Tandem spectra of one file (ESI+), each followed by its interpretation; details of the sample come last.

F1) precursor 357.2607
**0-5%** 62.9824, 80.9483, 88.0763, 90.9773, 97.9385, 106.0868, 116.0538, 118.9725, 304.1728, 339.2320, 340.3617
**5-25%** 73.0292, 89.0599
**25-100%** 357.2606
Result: Formula: undetermined. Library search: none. RT = 422 s

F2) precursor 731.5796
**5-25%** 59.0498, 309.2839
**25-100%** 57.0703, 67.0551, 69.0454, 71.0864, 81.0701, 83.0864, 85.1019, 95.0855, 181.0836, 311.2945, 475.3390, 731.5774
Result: Formula: undetermined. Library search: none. RT = 420 s

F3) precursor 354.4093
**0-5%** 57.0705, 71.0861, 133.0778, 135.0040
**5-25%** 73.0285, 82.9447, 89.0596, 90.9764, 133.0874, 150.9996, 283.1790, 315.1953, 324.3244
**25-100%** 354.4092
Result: Formula: undetermined. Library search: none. RT = 424 s

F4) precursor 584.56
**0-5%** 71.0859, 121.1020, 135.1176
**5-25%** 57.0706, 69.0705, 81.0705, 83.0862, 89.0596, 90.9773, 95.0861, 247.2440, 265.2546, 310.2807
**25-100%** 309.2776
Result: Formula: undetermined. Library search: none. RT = 425 s

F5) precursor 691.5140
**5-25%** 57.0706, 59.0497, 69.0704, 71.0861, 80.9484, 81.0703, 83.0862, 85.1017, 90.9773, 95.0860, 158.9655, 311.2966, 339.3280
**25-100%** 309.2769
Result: Formula: undetermined. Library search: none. RT = 423 s

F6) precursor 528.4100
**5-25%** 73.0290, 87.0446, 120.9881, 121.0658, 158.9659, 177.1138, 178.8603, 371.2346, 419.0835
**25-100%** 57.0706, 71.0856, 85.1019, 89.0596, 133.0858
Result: Formula: undetermined. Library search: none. RT = 427 s

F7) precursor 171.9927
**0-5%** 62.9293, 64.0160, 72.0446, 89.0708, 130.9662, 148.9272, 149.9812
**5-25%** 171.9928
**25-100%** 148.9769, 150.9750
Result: Likely inorganic or metal-containing ion. Confidence 0.80. RT = 427 s

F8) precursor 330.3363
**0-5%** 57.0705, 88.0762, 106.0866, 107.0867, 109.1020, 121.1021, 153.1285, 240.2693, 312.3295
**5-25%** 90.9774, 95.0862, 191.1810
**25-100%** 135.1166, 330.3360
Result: Formula: undetermined. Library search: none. RT = 421 s

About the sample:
Acquired on: Q Exactive
Preparation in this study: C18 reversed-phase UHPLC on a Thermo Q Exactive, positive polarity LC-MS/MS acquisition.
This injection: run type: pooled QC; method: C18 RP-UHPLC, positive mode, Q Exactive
Data set: ONR HumanStudy
